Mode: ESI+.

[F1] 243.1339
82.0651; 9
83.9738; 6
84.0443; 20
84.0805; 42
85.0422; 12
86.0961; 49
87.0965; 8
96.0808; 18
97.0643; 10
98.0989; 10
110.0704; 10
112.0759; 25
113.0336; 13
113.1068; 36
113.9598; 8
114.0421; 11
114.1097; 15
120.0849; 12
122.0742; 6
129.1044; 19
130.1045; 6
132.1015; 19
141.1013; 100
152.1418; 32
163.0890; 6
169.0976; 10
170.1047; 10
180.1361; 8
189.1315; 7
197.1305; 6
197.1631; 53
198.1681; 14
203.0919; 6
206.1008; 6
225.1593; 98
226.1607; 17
Likely formula C11H18N2O4 ([M+H]+, ion C11H19N2O4+). (p = 0.87). tR 1.4 min.
Assigned peaks: 169.0976 = C8H13N2O2+ (C3H6O2 lost) | 141.1013 = C7H13N2O+ (C4H6O3 lost) | 132.1015 = C6H14NO2+ (C5H5NO2 lost) | 113.1068 = C6H13N2+ (C5H6O4 lost) | 113.0336 = C4H5N2O2+ (C7H14O2 lost) | 112.0759 = C6H10NO+ (C5H9NO3 lost) | 97.0643 = C6H9O+ (C5H10N2O3 lost) | 96.0808 = C6H10N+ (C5H9NO4 lost) | 86.0961 = C5H12N+ (C6H7NO4 lost) | 84.0805 = C5H10N+ (C6H9NO4 lost) | 84.0443 = C4H6NO+ (C7H13NO3 lost) | 82.0651 = C5H8N+ (C6H11NO4 lost)

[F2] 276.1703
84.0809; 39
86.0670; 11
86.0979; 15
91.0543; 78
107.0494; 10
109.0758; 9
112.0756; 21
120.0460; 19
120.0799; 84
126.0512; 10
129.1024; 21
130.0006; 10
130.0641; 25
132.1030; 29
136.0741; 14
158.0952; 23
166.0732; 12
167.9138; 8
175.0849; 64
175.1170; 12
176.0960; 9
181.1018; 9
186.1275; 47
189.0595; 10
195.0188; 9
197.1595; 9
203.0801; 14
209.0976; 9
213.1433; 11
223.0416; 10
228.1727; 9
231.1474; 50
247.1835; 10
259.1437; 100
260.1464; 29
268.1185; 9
Likely formula C15H21N3O2 ([M+H]+, ion C15H22N3O2+). This scan alone may not settle the call. (p = 0.72). tR 1.4 min.
Assigned peaks: 259.1437 = C15H19N2O2+ (NH3 lost) | 186.1275 = C13H16N+ (C2H6N2O2 lost) | 181.1018 = C14H13+ (CH9N3O2 lost) | 166.0732 = C8H10N2O2+• | 129.1024 = C6H13N2O+ (C9H9NO lost) | 120.0799 = C8H10N+ (C7H12N2O2 lost) | 112.0756 = C6H10NO+ (C9H12N2O lost) | 109.0758 = C6H9N2+ (C9H13NO2 lost) | 107.0494 = C7H7O+ (C8H15N3O lost) | 91.0543 = C7H7+ (C8H15N3O2 lost) | 84.0809 = C5H10N+ (C10H12N2O2 lost)

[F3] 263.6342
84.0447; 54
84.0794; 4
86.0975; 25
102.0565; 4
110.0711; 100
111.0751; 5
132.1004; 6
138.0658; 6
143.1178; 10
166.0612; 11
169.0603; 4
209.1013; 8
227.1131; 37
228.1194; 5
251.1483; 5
No annotation. tR 1.5 min.

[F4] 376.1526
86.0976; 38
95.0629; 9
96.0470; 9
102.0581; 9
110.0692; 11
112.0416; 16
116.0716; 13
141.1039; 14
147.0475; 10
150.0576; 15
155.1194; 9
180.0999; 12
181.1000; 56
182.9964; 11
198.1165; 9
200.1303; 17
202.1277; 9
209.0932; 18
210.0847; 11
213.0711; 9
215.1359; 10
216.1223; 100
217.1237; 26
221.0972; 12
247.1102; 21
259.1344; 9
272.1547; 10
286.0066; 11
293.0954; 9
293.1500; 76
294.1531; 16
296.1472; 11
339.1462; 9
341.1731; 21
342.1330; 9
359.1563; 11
Ion formula probably C21H23NNaO4+. tR 1.4 min.

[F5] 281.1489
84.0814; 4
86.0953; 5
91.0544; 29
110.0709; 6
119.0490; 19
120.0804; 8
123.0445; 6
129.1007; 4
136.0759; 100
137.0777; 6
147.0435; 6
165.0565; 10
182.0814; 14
Likely formula C14H20N2O4 ([M+H]+, ion C14H21N2O4+). Class: Carboxylic acids and derivatives. (p = 0.93). tR 1.4 min.
Structure candidates for C14H20N2O4 [M+H]+, most likely first: Val-Tyr, CC(C)C(N)C(=O)NC(Cc1ccc(O)cc1)C(=O)O 13% | 2-(5-aminopentanoylamino)-3-(4-hydroxyphenyl)propanoic acid, NCCCCC(=O)NC(Cc1ccc(O)cc1)C(=O)O 9% | Tyrosyl-Valine, CC(C)C(NC(=O)C(N)Cc1ccc(O)cc1)C(=O)O 6% | other 72%
Assigned peaks: 182.0814 = C9H12NO3+ (C5H9NO lost) | 147.0435 = C9H7O2+ (C5H14N2O2 lost) | 136.0759 = C8H10NO+ (C6H11NO3 lost) | 123.0445 = C7H7O2+ (C7H14N2O2 lost) | 120.0804 = C8H10N+ (C6H11NO4 lost) | 119.0490 = C8H7O+ (C6H14N2O3 lost) | 91.0544 = C7H7+ (C7H14N2O4 lost) | 84.0814 = C5H10N+ (C9H11NO4 lost)

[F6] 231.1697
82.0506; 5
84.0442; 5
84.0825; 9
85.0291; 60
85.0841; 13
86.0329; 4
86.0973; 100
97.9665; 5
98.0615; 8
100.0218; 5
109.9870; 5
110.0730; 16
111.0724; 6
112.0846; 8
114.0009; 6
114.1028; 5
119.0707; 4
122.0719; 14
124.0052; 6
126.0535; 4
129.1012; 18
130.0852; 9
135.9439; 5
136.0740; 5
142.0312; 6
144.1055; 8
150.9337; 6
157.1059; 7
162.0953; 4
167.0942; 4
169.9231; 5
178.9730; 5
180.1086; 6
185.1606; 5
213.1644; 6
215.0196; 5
Likely formula C11H22N2O3 ([M+H]+, ion C11H23N2O3+). Class: Carboxylic acids and derivatives. (p = 0.78). tR 1.5 min.
Assigned peaks: 129.1012 = C6H13N2O+ (C5H10O2 lost) | 122.0719 = C8H10O+• | 119.0707 = C5H11O3+ (C6H12N2 lost) | 86.0973 = C5H12N+ (C6H11NO3 lost) | 85.0291 = C4H5O2+ (C7H18N2O lost) | 84.0442 = C4H6NO+ (C7H17NO2 lost)

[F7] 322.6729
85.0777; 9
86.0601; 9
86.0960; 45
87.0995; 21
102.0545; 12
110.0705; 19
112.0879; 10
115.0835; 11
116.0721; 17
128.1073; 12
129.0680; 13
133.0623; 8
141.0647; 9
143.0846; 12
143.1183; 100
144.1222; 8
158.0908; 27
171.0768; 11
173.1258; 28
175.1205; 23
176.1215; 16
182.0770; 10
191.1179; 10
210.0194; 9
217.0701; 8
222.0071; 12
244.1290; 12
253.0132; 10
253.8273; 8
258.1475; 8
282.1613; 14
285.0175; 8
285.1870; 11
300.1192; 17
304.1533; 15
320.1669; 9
Low-mass fragments fit 110.0705 C5H8N3+, 102.0545 C4H8NO2+, 86.0960 C5H12N+, 86.0601 C4H8NO+. tR 1.4 min.

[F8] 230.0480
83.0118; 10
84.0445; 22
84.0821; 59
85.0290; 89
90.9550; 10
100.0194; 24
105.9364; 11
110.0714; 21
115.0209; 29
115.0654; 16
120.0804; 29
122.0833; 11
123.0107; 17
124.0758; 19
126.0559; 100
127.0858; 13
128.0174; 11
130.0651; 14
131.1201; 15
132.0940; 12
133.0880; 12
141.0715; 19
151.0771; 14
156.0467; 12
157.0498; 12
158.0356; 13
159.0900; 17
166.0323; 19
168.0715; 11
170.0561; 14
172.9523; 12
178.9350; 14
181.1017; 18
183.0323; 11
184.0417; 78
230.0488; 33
Composition C9H12NO4S+; not identified further. Class: Carboxylic acids and derivatives. This scan alone may not settle the call. (p = 0.97). tR 1.4 min.
Assigned peaks: 230.0488 = C9H12NO4S+ (precursor) | 184.0417 = C8H10NO2S+ (CH2O2 lost) | 166.0323 = C8H8NOS+ (CH2O2 + H2O lost) | 157.0498 = C7H9O4+ (C2H3NS lost) | 156.0467 = C7H10NOS+ (C2H2O3 lost) | 133.0880 = C9H11N+• | 130.0651 = C9H8N+ (H4O4S lost) | 128.0174 = C5H6NOS+ (C4H6O3 lost) | 126.0559 = C6H8NO2+ (C3H4O2S lost) | 124.0758 = C7H10NO+ (C2H2O3S lost) | 123.0107 = C3H7O3S+ (C6H5NO lost) | 120.0804 = C8H10N+ (CH2O4S lost) | 115.0209 = C5H7OS+ (C4H5NO3 lost) | 85.0290 = C4H5O2+ (C5H7NO2S lost) | 84.0445 = C4H6NO+ (C5H6O3S lost) | 83.0118 = C4H3O2+ (C5H9NO2S lost)

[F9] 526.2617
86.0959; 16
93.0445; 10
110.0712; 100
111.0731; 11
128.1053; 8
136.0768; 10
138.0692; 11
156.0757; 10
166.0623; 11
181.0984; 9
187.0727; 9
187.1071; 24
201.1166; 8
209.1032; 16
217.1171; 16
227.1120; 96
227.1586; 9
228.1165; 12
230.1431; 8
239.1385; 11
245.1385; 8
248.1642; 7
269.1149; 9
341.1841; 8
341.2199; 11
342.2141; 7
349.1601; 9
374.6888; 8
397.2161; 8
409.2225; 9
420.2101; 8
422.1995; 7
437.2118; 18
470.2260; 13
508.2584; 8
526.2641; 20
Likely formula C22H35N7O8 ([M+H]+, ion C22H36N7O8+). Class: Polypeptides. This scan alone may not settle the call. (p = 0.90). tR 1.5 min.
Structure candidates for C22H35N7O8 [M+H]+, most likely first: CCC(C)C(NC(=O)CNC(=O)C(N)CCC(=O)O)C(=O)NC(Cc1cnc[nH]1)C(=O)NC(C)C(=O)O (in silico) 11% | CC(C)CC(NC(=O)CNC(=O)C(N)CCC(=O)O)C(=O)NC(Cc1cnc[nH]1)C(=O)NC(C)C(=O)O 6% | other 83%
Assigned peaks: 526.2641 = C22H36N7O8+ (precursor) | 470.2260 = C20H32N5O8+ (C2H4N2 lost) | 437.2118 = C19H29N6O6+ (C3H7NO2 lost) | 422.1995 = C14H28N7O8+ (C8H8 lost) | 420.2101 = C16H30N5O8+ (C6H6N2 lost) | 269.1149 = C13H13N6O+ | 248.1642 = C15H22NO2+ | 239.1385 = C12H19N2O3+ | 227.1120 = C8H19O7+ | 209.1032 = C9H13N4O2+ | 187.1071 = C8H15N2O3+ | 187.0727 = C8H7N6+ | 166.0623 = C9H10O3+• | 110.0712 = C5H8N3+ | 93.0445 = C5H5N2+ | 86.0959 = C5H12N+

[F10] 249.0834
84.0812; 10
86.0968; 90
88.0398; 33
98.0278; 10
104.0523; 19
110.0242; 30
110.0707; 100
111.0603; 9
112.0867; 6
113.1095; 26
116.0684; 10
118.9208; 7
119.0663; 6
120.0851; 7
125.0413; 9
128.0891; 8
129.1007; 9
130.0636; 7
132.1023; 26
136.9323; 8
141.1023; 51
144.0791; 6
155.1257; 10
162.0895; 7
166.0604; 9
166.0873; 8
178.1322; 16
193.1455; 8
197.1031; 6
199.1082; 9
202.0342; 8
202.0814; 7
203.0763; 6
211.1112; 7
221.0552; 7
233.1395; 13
Ion formula probably C10H14N2NaO4+. This scan alone may not settle the call. (p = 0.73). tR 1.4 min.
Structure candidates for C10H14N2O4 [M+Na]+, most likely first: Carbidopa, CC(Cc1ccc(O)c(O)c1)(NN)C(=O)O 24% | Porphobilinogen, NCc1[nH]cc(CCC(=O)O)c1CC(=O)O 7% | other 69%
Assigned peaks: 162.0895 = C8H13NNaO+ (C2HNO3 lost) | 144.0791 = C8H11NNa+ (C2H3NO4 lost) | 141.1023 = C7H13N2O+ (C3HNaO3 lost) | 130.0636 = C7H9NNa+ (C3H5NO4 lost) | 110.0242 = C5H4NO2+ (C5H10NNaO2 lost) | 88.0398 = C3H6NO2+ (C7H8NNaO2 lost) | 86.0968 = C5H12N+ (C5H2NNaO4 lost) | 84.0812 = C5H10N+ (C5H4NNaO4 lost)

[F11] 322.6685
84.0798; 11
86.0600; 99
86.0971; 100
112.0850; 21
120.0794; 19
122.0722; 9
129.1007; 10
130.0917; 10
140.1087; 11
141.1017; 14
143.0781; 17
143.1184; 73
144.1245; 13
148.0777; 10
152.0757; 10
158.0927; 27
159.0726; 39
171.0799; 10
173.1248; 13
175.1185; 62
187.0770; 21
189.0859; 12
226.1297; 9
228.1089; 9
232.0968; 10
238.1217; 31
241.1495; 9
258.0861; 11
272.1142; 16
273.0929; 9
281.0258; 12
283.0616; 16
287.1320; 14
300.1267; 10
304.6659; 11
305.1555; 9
Low-mass fragments fit 86.0971 C5H12N+, 86.0600 C4H8NO+, 84.0798 C5H10N+. tR 1.4 min.

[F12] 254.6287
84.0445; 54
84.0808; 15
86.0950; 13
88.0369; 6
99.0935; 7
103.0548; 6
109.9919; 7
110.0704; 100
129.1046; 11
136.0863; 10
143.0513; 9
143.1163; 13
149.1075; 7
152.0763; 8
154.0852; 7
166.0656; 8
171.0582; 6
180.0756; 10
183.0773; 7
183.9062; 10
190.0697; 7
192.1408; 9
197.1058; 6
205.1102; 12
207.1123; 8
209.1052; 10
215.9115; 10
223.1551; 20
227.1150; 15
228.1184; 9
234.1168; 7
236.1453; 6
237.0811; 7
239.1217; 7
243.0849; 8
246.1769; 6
No annotation. tR 1.5 min.

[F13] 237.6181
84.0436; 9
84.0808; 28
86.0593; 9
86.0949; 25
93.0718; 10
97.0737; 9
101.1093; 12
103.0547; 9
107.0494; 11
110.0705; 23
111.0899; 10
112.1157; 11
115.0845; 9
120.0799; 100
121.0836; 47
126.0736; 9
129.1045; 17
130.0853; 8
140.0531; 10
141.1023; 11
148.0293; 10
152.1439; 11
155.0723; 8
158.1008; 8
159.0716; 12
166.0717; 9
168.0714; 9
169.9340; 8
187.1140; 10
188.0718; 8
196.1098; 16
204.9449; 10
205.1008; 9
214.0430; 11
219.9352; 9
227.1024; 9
Not annotated. tR 1.4 min.

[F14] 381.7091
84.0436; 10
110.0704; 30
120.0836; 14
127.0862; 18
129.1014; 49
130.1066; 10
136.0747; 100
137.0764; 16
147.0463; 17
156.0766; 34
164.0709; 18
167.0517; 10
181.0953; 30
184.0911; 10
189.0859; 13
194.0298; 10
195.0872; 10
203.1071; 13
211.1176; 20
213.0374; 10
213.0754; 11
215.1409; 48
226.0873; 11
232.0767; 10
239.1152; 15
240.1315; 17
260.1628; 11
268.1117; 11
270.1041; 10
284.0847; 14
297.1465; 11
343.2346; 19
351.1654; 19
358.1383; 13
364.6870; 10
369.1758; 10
Low-mass fragments fit 156.0766 C6H10N3O2+, 110.0704 C5H8N3+, 84.0436 C4H6NO+. tR 1.5 min.

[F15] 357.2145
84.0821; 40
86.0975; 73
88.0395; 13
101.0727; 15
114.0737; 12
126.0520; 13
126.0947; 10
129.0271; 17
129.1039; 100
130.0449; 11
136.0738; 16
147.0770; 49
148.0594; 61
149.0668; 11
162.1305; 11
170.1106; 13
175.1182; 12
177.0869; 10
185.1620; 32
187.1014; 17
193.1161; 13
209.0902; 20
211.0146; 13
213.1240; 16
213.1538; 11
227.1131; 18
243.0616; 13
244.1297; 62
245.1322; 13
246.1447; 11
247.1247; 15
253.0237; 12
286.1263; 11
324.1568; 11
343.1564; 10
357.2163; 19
Ion formula probably C16H29N4O5+. This scan alone may not settle the call. tR 1.5 min.

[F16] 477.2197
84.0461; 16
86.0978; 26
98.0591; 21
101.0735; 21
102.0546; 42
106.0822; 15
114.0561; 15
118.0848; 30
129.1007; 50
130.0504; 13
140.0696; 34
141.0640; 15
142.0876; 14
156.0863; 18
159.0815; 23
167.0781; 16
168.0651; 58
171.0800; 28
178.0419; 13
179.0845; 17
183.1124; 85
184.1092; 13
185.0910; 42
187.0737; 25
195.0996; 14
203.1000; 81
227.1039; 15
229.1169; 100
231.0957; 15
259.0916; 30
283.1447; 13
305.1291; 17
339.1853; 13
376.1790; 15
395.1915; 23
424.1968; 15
Likely formula C19H32N4O10 ([M+H]+, ion C19H33N4O10+). This scan alone may not settle the call. (p = 0.87). tR 1.4 min.
Assigned peaks: 424.1968 = C19H28N4O7+• | 339.1853 = C12H27N4O7+ (C7H6O3 lost) | 305.1291 = C7H21N4O9+ (C12H12O lost) | 283.1447 = C17H19N2O2+ (C2H14N2O8 lost) | 259.0916 = C10H15N2O6+ | 229.1169 = C10H17N2O4+ | 227.1039 = C10H15N2O4+ | 195.0996 = C9H13N3O2+• | 187.0737 = C10H9N3O+• | 185.0910 = C8H13N2O3+ | 183.1124 = C9H15N2O2+ | 179.0845 = C14H11+ | 171.0800 = C12H11O+ | 168.0651 = C8H10NO3+ | 130.0504 = C5H8NO3+ | 102.0546 = C4H8NO2+ | 98.0591 = C5H8NO+

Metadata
Mass spectrometer: maXis
Time: 72 h anaerobic incubation
Run type: medium control
Method: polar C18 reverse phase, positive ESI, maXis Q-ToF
Extract: methanol
Medium: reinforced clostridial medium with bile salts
Strain: Propionibacterium acnes HL110PA3
Title: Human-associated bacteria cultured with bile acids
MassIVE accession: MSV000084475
